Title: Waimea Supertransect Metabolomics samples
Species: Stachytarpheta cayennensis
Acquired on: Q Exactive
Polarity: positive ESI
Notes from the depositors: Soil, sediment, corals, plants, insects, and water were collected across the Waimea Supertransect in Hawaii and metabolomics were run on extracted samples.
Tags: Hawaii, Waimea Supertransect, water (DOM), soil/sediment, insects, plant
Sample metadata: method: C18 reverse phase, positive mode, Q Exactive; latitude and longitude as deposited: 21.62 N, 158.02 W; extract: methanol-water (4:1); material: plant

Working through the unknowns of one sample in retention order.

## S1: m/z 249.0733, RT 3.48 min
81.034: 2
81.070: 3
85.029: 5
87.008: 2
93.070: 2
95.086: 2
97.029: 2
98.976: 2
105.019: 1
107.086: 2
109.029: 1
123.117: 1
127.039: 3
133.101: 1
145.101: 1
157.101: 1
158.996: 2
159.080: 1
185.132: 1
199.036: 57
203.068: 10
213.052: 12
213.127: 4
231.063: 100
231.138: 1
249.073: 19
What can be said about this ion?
Tentatively Genipin, COC(=O)C1=COC(O)C2C(CO)=CCC12 (C11H14O5, [M+Na]+).
Candidates for C11H14O5 [M+Na]+, with the chance of each: Genipin, COC(=O)C1=COC(O)C2C(CO)=CCC12: 58%; COC(=O)C1=C2CCC(C)=C2C(O)OC1O: 7%; other: 35%
Fragment ions: 85.029 C4H5O2+ (loss of C7H9NaO3); 203.068 C10H12NaO3+ (loss of CH2O2); 231.063 C11H12NaO4+ (loss of H2O); 249.073 precursor

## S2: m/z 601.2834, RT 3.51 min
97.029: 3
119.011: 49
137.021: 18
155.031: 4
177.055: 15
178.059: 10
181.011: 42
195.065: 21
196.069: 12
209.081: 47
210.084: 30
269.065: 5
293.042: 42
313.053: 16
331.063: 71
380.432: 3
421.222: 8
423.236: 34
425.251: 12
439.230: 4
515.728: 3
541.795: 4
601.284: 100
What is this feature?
C27H46NaO13+; most likely C27H46O13 as [M+Na]+. No structure assigned. This scan alone may not settle the call.
Candidates for C27H46O13 [M+Na]+, with the chance of each: C=CC(C)(CC=CC1(C)CCC(C(C)(C)OC2OC(CO)C(O)C(O)C2O)O1)OC1OC(CO)C(O)C(O)C1O (in silico): 8%; CC(=CCOC1OC(CO)C(O)C(O)C1O)CCC=C(C)C(O)CC=C(C)COC1OC(CO)C(O)C(O)C1O (in silico): 4%; other: 88%
Fragment ions: 119.011 C5H4NaO2+; 137.021 C5H6NaO3+; 155.031 C5H8NaO4+; 177.055 C10H9O3+; 181.011 C6H6NaO5+; 195.065 C10H11O4+; 209.081 C11H13O4+; 269.065 C12H13O7+; 313.053 C11H14NaO9+; 331.063 C11H16NaO10+; 423.236 C21H36NaO7+ (loss of C6H10O6); 425.251 C21H38NaO7+ (loss of C6H8O6); 439.230 C21H36NaO8+ (loss of C6H10O5); 601.284 precursor

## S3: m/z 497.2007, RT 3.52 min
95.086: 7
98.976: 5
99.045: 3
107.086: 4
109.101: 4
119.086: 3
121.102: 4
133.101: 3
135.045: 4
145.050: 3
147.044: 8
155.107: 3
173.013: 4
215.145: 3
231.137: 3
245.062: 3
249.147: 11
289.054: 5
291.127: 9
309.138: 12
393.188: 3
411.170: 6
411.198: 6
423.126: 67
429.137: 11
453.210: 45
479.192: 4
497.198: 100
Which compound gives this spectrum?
Tentative composition C22H34NaO11+. This ion alone may not settle the call.
Fragment ions: 95.086 C7H11+; 99.045 C5H7O2+; 107.086 C8H11+; 109.101 C8H13+; 119.086 C9H11+; 121.102 C9H13+; 133.101 C10H13+; 135.045 C8H7O2+; 145.050 C6H9O4+; 147.044 C9H7O2+; 155.107 C9H15O2+; 249.147 C13H22NaO3+; 289.054 C9H14NaO9+; 393.188 C19H30NaO7+ (loss of C3H4O4); 411.198 C19H32NaO8+ (loss of C3H2O3); 423.126 C18H24NaO10+ (loss of C4H10O); 429.137 C17H26NaO11+ (loss of C5H8); 453.210 C21H34NaO9+ (loss of CO2); 497.198 precursor

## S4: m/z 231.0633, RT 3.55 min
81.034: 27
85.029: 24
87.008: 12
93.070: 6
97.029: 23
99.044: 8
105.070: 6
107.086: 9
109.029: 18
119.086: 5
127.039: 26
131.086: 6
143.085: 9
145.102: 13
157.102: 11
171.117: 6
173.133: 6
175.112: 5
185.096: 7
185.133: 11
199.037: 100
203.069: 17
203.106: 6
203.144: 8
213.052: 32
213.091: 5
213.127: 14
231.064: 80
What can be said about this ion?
C11H12NaO4+; most likely C11H12O4 as [M+Na]+. No structure assigned. This scan alone may not settle the call.
Fragment ions: 81.034 C5H5O+ (loss of C6H7NaO3); 85.029 C4H5O2+ (loss of C7H7NaO2); 87.008 C3H3O3+ (loss of C8H9NaO); 93.070 C7H9+ (loss of C4H3NaO4); 97.029 C5H5O2+ (loss of C6H7NaO2); 99.044 C5H7O2+ (loss of C6H5NaO2); 105.070 C8H9+ (loss of C3H3NaO4); 107.086 C8H11+ (loss of C3HNaO4); 109.029 C6H5O2+ (loss of C5H7NaO2); 119.086 C9H11+ (loss of C2HNaO4); 127.039 C6H7O3+ (loss of C5H5NaO); 199.037 C10H8NaO3+ (loss of CH4O); 203.069 C10H12NaO3+ (loss of CO); 213.052 C11H10NaO3+ (loss of H2O); 231.064 precursor

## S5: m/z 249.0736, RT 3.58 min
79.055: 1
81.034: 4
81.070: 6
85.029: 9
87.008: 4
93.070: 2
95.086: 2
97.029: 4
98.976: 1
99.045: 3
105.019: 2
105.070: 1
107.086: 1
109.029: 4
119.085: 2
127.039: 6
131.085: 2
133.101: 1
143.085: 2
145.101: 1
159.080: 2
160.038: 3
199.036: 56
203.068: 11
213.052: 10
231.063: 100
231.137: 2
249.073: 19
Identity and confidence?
Tentatively Genipin, COC(=O)C1=COC(O)C2C(CO)=CCC12 (C11H14O5, [M+Na]+).
Candidates for C11H14O5 [M+Na]+, with the chance of each: Genipin, COC(=O)C1=COC(O)C2C(CO)=CCC12: 57%; COC(=O)C1=C2CCC(C)=C2C(O)OC1O: 7%; other: 36%
Fragment ions: 81.070 C6H9+ (loss of C5H5NaO5); 85.029 C4H5O2+ (loss of C7H9NaO3); 87.008 C3H3O3+ (loss of C8H11NaO2); 109.029 C6H5O2+ (loss of C5H9NaO3); 127.039 C6H7O3+ (loss of C5H7NaO2); 203.068 C10H12NaO3+ (loss of CH2O2); 231.063 C11H12NaO4+ (loss of H2O); 249.073 precursor

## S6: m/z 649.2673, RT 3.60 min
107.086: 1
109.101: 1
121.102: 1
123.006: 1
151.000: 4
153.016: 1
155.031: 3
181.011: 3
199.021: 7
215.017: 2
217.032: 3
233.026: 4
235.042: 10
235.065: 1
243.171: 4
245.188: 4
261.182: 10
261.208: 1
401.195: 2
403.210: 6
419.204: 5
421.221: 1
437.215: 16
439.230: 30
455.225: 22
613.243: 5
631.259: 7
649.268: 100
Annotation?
C27H46NaO16+; most likely C27H46O16 as [M+Na]+. No structure assigned.
Fragment ions: 151.000 C5H4NaO4+; 155.031 C5H8NaO4+; 181.011 C6H6NaO5+; 199.021 C6H8NaO6+; 215.017 C6H8NaO7+; 217.032 C6H10NaO7+; 233.026 C6H10NaO8+; 235.042 C6H12NaO8+; 243.171 C15H24NaO+; 245.188 C15H26NaO+; 261.182 C15H26NaO2+; 403.210 C21H32NaO6+; 419.204 C21H32NaO7+; 421.221 C21H34NaO7+; 437.215 C21H34NaO8+; 439.230 C21H36NaO8+; 455.225 C21H36NaO9+ (loss of C6H10O7); 631.259 C27H44NaO15+ (loss of H2O); 649.268 precursor

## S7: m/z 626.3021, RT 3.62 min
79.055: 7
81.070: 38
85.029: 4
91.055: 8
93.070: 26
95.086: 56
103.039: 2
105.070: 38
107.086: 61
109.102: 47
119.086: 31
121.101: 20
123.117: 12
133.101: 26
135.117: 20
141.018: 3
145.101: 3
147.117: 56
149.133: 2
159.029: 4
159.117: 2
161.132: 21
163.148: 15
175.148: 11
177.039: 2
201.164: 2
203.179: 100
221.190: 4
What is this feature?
C27H48NO15+; most likely C27H44O15 as [M+NH4]+. No structure assigned.
Fragment ions: 79.055 C6H7+; 81.070 C6H9+; 85.029 C4H5O2+; 91.055 C7H7+; 93.070 C7H9+; 95.086 C7H11+; 105.070 C8H9+; 107.086 C8H11+; 109.102 C8H13+; 119.086 C9H11+; 121.101 C9H13+; 123.117 C9H15+; 133.101 C10H13+; 135.117 C10H15+; 147.117 C11H15+; 159.029 C6H7O5+; 161.132 C12H17+; 163.148 C12H19+; 175.148 C13H19+; 203.179 C15H23+; 221.190 C15H25O+

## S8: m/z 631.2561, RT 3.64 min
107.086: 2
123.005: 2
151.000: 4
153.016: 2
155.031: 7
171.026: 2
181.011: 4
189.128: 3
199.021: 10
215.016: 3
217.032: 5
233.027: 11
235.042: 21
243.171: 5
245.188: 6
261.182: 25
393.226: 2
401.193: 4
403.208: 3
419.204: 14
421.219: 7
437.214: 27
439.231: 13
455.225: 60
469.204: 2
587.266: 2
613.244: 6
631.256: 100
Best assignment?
C27H44NaO15+; most likely C27H44O15 as [M+Na]+. No structure assigned.
Fragment ions: 151.000 C5H4NaO4+; 155.031 C5H8NaO4+; 181.011 C6H6NaO5+; 189.128 C13H17O+; 199.021 C6H8NaO6+; 215.016 C6H8NaO7+; 217.032 C6H10NaO7+; 233.027 C6H10NaO8+; 235.042 C6H12NaO8+; 243.171 C15H24NaO+; 245.188 C15H26NaO+; 261.182 C15H26NaO2+; 393.226 C20H34NaO6+; 401.193 C21H30NaO6+; 403.208 C21H32NaO6+; 419.204 C21H32NaO7+; 421.219 C21H34NaO7+; 437.214 C21H34NaO8+ (loss of C6H10O7); 439.231 C21H36NaO8+ (loss of C6H8O7); 455.225 C21H36NaO9+ (loss of C6H8O6); 469.204 C21H34NaO10+ (loss of C6H10O5); 631.256 precursor

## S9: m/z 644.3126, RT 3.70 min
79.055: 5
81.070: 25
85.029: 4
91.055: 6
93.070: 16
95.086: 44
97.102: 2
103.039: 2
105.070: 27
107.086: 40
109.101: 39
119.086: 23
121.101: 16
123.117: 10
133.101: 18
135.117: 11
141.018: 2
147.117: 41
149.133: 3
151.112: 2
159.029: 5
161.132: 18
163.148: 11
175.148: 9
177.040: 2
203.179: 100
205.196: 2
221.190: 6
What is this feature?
Tentative composition C27H50NO16+. This ion alone may not settle the call.
Fragment ions: 79.055 C6H7+; 81.070 C6H9+; 91.055 C7H7+; 93.070 C7H9+; 95.086 C7H11+; 105.070 C8H9+; 107.086 C8H11+; 109.101 C8H13+; 119.086 C9H11+; 121.101 C9H13+; 123.117 C9H15+; 133.101 C10H13+; 135.117 C10H15+; 147.117 C11H15+; 159.029 C6H7O5+; 161.132 C12H17+; 163.148 C12H19+; 175.148 C13H19+; 203.179 C15H23+; 221.190 C15H25O+

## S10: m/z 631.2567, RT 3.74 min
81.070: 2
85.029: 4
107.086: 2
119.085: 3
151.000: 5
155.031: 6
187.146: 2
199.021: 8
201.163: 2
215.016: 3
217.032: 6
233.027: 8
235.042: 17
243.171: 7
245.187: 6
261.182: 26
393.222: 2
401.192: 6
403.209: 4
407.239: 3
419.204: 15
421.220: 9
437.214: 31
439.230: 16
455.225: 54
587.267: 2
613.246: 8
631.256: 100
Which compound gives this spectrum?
C27H44NaO15+; most likely C27H44O15 as [M+Na]+. No structure assigned.
Fragment ions: 81.070 C6H9+; 85.029 C4H5O2+; 107.086 C8H11+; 119.085 C9H11+; 151.000 C5H4NaO4+; 155.031 C5H8NaO4+; 199.021 C6H8NaO6+; 201.163 C15H21+; 215.016 C6H8NaO7+; 217.032 C6H10NaO7+; 233.027 C6H10NaO8+; 235.042 C6H12NaO8+; 245.187 C15H26NaO+; 261.182 C15H26NaO2+; 403.209 C21H32NaO6+; 419.204 C21H32NaO7+; 421.220 C21H34NaO7+; 437.214 C21H34NaO8+ (loss of C6H10O7); 439.230 C21H36NaO8+ (loss of C6H8O7); 455.225 C21H36NaO9+ (loss of C6H8O6); 587.267 C26H44NaO13+ (loss of CO2); 613.246 C27H42NaO14+ (loss of H2O); 631.256 precursor

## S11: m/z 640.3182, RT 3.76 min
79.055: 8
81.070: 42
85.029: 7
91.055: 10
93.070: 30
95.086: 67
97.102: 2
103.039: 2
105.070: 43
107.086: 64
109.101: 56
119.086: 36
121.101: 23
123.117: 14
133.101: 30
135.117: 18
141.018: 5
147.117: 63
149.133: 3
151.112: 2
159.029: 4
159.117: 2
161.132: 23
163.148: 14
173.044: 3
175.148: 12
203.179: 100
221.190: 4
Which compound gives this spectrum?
C28H50NO15+; most likely C28H46O15 as [M+NH4]+. No structure assigned. This ion alone may not settle the call.
Fragment ions: 79.055 C6H7+; 81.070 C6H9+; 85.029 C4H5O2+; 91.055 C7H7+; 93.070 C7H9+; 95.086 C7H11+; 105.070 C8H9+; 107.086 C8H11+; 109.101 C8H13+; 119.086 C9H11+; 121.101 C9H13+; 123.117 C9H15+; 133.101 C10H13+; 135.117 C10H15+; 141.018 C6H5O4+; 147.117 C11H15+; 159.029 C6H7O5+; 161.132 C12H17+; 163.148 C12H19+; 175.148 C13H19+; 203.179 C15H23+

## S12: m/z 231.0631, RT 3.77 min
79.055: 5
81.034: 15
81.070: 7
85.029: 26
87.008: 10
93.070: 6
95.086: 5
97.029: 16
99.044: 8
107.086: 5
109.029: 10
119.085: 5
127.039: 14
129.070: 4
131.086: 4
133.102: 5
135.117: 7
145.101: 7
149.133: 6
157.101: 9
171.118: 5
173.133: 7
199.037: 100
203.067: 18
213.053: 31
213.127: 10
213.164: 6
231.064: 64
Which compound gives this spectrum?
Tentative composition C11H12NaO4+. This scan alone may not settle the call.
Fragment ions: 79.055 C6H7+ (loss of C5H5NaO4); 81.034 C5H5O+ (loss of C6H7NaO3); 81.070 C6H9+ (loss of C5H3NaO4); 85.029 C4H5O2+ (loss of C7H7NaO2); 87.008 C3H3O3+ (loss of C8H9NaO); 93.070 C7H9+ (loss of C4H3NaO4); 95.086 C7H11+ (loss of C4HNaO4); 97.029 C5H5O2+ (loss of C6H7NaO2); 99.044 C5H7O2+ (loss of C6H5NaO2); 107.086 C8H11+ (loss of C3HNaO4); 109.029 C6H5O2+ (loss of C5H7NaO2); 119.085 C9H11+ (loss of C2HNaO4); 127.039 C6H7O3+ (loss of C5H5NaO); 129.070 C10H9+ (loss of CH3NaO4); 199.037 C10H8NaO3+ (loss of CH4O); 203.067 C10H12NaO3+ (loss of CO); 213.053 C11H10NaO3+ (loss of H2O); 231.064 precursor

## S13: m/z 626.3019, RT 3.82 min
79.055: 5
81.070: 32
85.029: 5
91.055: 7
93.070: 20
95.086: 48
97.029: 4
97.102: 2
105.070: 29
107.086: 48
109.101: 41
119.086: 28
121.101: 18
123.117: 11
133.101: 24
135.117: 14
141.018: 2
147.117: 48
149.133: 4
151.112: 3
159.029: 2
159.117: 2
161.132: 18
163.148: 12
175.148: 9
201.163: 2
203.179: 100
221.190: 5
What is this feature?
C27H48NO15+; most likely C27H44O15 as [M+NH4]+. No structure assigned.
Fragment ions: 79.055 C6H7+; 81.070 C6H9+; 85.029 C4H5O2+; 91.055 C7H7+; 93.070 C7H9+; 95.086 C7H11+; 97.029 C5H5O2+; 105.070 C8H9+; 107.086 C8H11+; 109.101 C8H13+; 119.086 C9H11+; 121.101 C9H13+; 123.117 C9H15+; 133.101 C10H13+; 135.117 C10H15+; 147.117 C11H15+; 161.132 C12H17+; 163.148 C12H19+; 175.148 C13H19+; 203.179 C15H23+; 221.190 C15H25O+

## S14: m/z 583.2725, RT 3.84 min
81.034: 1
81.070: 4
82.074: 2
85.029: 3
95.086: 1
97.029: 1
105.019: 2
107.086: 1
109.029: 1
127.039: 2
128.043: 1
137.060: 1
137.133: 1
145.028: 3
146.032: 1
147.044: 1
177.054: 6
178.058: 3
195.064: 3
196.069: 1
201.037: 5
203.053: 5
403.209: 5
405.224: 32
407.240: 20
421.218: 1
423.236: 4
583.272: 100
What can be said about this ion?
Tentative composition C27H44NaO12+. This scan alone may not settle the call.
Fragment ions: 81.070 C6H9+; 85.029 C4H5O2+; 95.086 C7H11+; 105.019 C3H5O4+; 109.029 C6H5O2+; 127.039 C6H7O3+; 145.028 C9H5O2+; 177.054 C10H9O3+; 195.064 C10H11O4+; 201.037 C6H10NaO6+; 203.053 C6H12NaO6+; 403.209 C21H32NaO6+ (loss of C6H12O6); 405.224 C21H34NaO6+ (loss of C6H10O6); 407.240 C21H36NaO6+ (loss of C6H8O6); 423.236 C21H36NaO7+ (loss of C6H8O5); 583.272 precursor

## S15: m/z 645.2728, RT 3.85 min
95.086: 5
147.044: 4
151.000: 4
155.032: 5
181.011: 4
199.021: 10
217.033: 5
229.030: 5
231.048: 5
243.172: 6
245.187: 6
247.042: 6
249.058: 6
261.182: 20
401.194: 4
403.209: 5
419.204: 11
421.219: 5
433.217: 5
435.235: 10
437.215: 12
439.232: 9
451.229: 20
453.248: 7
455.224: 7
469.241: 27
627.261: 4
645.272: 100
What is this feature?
C28H46NaO15+; most likely C28H46O15 as [M+Na]+. No structure assigned.
Fragment ions: 95.086 C7H11+; 147.044 C9H7O2+; 151.000 C5H4NaO4+; 155.032 C5H8NaO4+; 181.011 C6H6NaO5+; 199.021 C6H8NaO6+; 217.033 C6H10NaO7+; 231.048 C7H12NaO7+; 243.172 C15H24NaO+; 245.187 C15H26NaO+; 247.042 C7H12NaO8+; 249.058 C7H14NaO8+; 261.182 C15H26NaO2+; 401.194 C21H30NaO6+; 403.209 C21H32NaO6+; 419.204 C21H32NaO7+; 421.219 C21H34NaO7+; 435.235 C22H36NaO7+; 437.215 C21H34NaO8+; 439.232 C23H35O8+; 451.229 C22H36NaO8+ (loss of C6H10O7); 455.224 C21H36NaO9+ (loss of C7H10O6); 469.241 C22H38NaO9+ (loss of C6H8O6); 627.261 C28H44NaO14+ (loss of H2O); 645.272 precursor

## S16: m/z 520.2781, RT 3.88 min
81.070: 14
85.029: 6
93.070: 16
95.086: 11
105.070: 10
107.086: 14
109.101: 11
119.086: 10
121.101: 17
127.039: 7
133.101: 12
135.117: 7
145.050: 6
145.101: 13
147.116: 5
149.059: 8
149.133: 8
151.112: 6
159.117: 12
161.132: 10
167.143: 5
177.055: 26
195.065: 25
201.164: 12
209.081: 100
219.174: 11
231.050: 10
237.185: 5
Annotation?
Small ions: 161.132 C12H17+, 159.117 C12H15+, 151.112 C10H15O+, 149.133 C11H17+, 147.116 C11H15+, 145.101 C11H13+, 145.050 C6H9O4+, 135.117 C10H15+, 133.101 C10H13+, 127.039 C6H7O3+, 121.101 C9H13+, 119.086 C9H11+, 109.101 C8H13+, 107.086 C8H11+, 105.070 C8H9+, 95.086 C7H11+, 93.070 C7H9+, 85.029 C4H5O2+, 81.070 C6H9+. Formula candidates: C23H43N3O8P+, score 0.39.

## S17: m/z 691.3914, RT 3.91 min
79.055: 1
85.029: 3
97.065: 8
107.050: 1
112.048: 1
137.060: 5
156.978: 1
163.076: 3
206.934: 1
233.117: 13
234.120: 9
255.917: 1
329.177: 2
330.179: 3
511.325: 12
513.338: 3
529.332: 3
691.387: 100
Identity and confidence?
Small ions: 137.060 C8H9O2+, 107.050 C7H7O+, 97.065 C6H9O+, 85.029 C4H5O2+.

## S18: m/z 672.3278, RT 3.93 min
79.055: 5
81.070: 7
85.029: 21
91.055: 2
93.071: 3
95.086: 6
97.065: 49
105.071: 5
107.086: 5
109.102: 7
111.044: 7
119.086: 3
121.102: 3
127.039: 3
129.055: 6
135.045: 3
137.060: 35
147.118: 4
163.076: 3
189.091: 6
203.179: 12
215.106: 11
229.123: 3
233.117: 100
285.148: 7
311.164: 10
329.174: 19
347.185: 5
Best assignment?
Small ions: 129.055 C6H9O3+, 111.044 C6H7O2+, 109.102 C8H13+, 97.065 C6H9O+, 95.086 C7H11+, 85.029 C4H5O2+, 81.070 C6H9+. Formula candidates: C25H54NO19+, score 0.37.

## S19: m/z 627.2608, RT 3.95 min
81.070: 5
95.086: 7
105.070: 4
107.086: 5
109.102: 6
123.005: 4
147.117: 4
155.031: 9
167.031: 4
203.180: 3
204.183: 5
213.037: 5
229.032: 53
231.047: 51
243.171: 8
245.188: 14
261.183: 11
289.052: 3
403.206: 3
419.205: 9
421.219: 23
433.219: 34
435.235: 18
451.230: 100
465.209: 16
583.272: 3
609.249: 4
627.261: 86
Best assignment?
Tentative composition C28H44NaO14+. This ion alone may not settle the call.
Fragment ions: 81.070 C6H9+; 95.086 C7H11+; 107.086 C8H11+; 109.102 C8H13+; 155.031 C5H8NaO4+; 167.031 C6H8NaO4+; 213.037 C7H10NaO6+; 229.032 C7H10NaO7+; 231.047 C7H12NaO7+; 245.188 C15H26NaO+; 261.183 C15H26NaO2+; 419.205 C21H32NaO7+; 421.219 C21H34NaO7+; 433.219 C22H34NaO7+ (loss of C6H10O7); 435.235 C22H36NaO7+ (loss of C6H8O7); 451.230 C22H36NaO8+ (loss of C6H8O6); 465.209 C22H34NaO9+ (loss of C6H10O5); 627.261 precursor
